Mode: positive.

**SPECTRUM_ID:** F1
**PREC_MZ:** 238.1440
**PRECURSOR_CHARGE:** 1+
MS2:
238.1440=1000 "C13H20NO3+ (precursor)"
215.1832=23
206.1177=680 "C12H16NO2+ loss of CH4O"
196.8248=25
150.0913=298 "C9H12NO+ loss of C4H8O2"
END
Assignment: C13H20NO3+; most likely C13H19NO3 as [M+H]+. No structure assigned. Estimated probability 0.84. Retention 2.1 min.
Ranked candidates for C13H19NO3 [M+H]+: 2-(4-methoxyphenyl)-N-(3-methoxypropyl)acetamide, COCCCNC(=O)Cc1ccc(OC)cc1, p=7% | COCCCNCC1COc2ccccc2O1, p=3% | none of these, p=90%

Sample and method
Mass spectrometer: Q-Exactive
Study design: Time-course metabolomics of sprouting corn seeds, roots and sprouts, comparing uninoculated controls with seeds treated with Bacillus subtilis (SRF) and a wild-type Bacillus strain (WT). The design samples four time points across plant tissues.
Run type: blank
Dataset: Corn Time Laps II
MassIVE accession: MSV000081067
